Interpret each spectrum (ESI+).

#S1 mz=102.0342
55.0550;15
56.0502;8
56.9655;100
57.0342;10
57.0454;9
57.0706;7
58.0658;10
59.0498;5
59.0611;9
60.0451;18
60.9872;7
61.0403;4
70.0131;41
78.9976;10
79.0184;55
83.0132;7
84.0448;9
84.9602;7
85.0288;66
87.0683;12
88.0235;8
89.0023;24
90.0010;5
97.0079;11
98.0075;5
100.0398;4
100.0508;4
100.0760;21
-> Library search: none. No formula scored well. RT = 7.3 min

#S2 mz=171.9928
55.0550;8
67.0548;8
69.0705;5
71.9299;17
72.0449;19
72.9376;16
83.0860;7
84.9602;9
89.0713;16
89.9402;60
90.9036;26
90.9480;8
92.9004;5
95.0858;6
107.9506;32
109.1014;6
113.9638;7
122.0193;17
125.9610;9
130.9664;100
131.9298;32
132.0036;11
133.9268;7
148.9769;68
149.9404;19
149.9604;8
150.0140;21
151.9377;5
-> Likely inorganic or metal-containing ion. RT = 7.3 min

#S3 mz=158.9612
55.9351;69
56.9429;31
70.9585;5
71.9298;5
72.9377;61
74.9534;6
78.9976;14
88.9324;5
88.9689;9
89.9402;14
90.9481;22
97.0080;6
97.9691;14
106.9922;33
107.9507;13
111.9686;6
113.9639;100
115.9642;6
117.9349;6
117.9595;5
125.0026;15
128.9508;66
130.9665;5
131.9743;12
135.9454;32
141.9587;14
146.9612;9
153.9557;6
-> Likely inorganic or metal-containing ion. RT = 7.3 min

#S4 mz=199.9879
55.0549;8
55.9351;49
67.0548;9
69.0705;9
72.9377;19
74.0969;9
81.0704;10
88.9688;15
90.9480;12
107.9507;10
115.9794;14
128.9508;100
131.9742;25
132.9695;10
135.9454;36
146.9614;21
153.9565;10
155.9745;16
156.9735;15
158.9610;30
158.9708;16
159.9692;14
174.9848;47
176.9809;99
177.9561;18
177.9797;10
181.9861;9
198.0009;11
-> Likely inorganic or metal-containing ion. RT = 7.3 min

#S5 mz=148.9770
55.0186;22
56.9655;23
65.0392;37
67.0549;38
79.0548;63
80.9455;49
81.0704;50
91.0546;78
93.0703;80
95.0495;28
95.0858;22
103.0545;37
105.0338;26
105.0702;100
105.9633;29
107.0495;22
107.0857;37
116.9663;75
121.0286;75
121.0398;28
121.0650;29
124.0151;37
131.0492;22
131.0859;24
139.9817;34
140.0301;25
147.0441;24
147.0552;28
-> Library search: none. No formula scored well. RT = 7.3 min

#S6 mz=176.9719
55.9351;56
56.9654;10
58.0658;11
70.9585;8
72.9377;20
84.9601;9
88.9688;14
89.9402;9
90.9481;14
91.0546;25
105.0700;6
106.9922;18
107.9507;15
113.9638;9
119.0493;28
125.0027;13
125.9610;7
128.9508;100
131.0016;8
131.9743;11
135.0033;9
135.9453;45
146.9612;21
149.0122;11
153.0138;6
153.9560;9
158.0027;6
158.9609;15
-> Likely inorganic or metal-containing ion. RT = 7.3 min

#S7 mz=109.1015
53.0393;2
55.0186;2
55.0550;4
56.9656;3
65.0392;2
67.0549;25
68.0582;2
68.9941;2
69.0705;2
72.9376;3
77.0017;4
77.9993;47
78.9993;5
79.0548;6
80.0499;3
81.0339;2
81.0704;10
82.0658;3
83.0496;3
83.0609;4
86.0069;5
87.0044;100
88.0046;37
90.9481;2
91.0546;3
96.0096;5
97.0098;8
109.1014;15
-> Composition C8H13+; not identified further. May be an in-source fragment. Some main peaks are unassigned, so the spectrum may be mixed. RT = 7.3 min

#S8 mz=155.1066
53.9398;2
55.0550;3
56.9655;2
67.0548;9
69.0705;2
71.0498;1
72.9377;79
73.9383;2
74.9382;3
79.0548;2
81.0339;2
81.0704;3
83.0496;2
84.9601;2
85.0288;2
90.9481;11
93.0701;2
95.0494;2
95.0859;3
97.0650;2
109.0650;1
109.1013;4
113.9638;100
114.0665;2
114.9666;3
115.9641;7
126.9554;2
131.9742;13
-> Likely formula C9H14O2 ([M+H]+, ion C9H15O2+). Some main peaks are unassigned, so the spectrum may be mixed. RT = 7.3 min

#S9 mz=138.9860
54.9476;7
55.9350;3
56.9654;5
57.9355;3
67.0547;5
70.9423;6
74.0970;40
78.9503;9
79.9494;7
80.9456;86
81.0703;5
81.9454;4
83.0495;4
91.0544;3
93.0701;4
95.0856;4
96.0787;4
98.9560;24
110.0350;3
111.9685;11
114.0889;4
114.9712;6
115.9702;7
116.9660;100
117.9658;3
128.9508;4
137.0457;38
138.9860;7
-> Likely inorganic or metal-containing ion. RT = 7.3 min

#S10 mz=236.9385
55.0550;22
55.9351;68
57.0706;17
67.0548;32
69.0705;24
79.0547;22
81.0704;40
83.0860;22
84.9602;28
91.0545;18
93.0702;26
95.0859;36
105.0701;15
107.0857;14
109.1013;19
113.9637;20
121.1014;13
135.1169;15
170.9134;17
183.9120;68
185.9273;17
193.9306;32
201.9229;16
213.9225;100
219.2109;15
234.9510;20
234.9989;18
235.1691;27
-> Likely inorganic or metal-containing ion. A better scan would help confirm this. RT = 7.3 min

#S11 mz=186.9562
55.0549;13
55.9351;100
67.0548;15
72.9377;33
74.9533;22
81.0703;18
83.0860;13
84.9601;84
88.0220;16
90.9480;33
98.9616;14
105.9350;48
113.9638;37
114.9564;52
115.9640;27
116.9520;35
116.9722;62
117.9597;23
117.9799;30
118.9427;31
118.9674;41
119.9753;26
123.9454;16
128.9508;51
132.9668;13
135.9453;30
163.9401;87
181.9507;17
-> Likely inorganic or metal-containing ion. RT = 7.3 min

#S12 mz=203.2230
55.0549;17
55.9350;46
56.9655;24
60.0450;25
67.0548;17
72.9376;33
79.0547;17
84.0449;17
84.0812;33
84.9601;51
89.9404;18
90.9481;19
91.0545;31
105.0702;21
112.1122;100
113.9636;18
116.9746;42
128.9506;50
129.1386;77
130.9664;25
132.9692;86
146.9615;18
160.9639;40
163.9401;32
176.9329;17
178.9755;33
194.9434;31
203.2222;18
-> Composition C10H27N4+; not identified further. Some main peaks are unassigned, so the spectrum may be mixed. RT = 7.3 min

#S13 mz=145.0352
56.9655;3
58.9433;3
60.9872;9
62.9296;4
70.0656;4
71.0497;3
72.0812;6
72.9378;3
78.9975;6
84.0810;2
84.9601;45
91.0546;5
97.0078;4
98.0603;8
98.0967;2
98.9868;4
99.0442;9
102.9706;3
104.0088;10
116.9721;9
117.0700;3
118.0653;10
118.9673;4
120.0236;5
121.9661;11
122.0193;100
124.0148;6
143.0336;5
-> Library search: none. No formula scored well. Low-mass fragments fit 99.0442 C5H7O2+. RT = 7.3 min

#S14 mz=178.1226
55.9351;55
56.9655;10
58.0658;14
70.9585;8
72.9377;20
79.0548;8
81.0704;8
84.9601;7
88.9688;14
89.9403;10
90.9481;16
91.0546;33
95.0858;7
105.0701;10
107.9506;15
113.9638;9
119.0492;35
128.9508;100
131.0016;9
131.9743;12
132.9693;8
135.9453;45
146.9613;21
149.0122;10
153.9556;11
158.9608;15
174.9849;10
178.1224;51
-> Tentative composition C11H16NO+. This spectrum alone may not be enough to confirm it. Some main peaks are unassigned, so the spectrum may be mixed. RT = 7.4 min

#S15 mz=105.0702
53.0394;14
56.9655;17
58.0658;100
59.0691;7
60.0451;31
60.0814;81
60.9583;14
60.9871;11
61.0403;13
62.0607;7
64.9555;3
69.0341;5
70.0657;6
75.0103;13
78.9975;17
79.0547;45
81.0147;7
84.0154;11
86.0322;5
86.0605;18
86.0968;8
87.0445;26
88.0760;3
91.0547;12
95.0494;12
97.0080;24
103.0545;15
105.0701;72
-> Composition C8H9+; not identified further. May be an in-source fragment. RT = 7.4 min

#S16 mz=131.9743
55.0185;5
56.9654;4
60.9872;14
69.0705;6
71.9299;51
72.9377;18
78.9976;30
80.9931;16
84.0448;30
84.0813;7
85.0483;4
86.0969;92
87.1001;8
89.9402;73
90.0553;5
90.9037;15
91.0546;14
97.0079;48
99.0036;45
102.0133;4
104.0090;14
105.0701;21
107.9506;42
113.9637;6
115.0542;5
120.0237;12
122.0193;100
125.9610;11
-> Likely inorganic or metal-containing ion. A better scan would help confirm this. RT = 7.4 min

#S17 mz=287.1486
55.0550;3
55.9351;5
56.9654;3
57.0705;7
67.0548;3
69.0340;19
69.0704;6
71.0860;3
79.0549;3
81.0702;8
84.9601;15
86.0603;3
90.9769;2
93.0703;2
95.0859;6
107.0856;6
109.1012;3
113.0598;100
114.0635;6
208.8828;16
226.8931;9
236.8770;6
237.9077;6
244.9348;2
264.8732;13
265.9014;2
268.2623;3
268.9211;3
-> [M+H]+ of C14H22O6; best candidate, uncertain: C=C(C)C(=O)OCCOCCOCCOC(=O)C(=C)C. RT = 7.4 min.
Structure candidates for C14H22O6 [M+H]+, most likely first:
  0.53 C=C(C)C(=O)OCCOCCOCCOC(=O)C(=C)C
  0.47 other
Peaks:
  57.0705 = C4H9+
  69.0340 = C4H5O+
  69.0704 = C5H9+
  81.0702 = C6H9+
  95.0859 = C7H11+
  107.0856 = C8H11+
  113.0598 = C6H9O2+

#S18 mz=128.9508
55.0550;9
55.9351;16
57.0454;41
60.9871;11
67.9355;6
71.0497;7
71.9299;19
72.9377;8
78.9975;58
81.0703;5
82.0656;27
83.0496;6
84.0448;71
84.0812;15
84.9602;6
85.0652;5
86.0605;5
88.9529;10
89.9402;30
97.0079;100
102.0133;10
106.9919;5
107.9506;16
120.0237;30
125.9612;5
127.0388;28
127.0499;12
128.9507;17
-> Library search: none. No formula scored well. RT = 7.4 min

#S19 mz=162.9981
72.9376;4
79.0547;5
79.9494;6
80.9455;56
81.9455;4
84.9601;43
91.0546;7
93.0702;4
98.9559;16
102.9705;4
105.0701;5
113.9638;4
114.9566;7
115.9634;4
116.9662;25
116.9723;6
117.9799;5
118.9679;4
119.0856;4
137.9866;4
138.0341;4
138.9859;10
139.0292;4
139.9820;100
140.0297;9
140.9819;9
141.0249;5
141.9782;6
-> Likely inorganic or metal-containing ion. RT = 7.4 min

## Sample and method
Organism: Mus musculus
Instrument: Q Exactive
Material: heart slices
Method: C8 column, positive mode, Q Exactive
Extract: dichloromethane-methanol (3:1)
Project: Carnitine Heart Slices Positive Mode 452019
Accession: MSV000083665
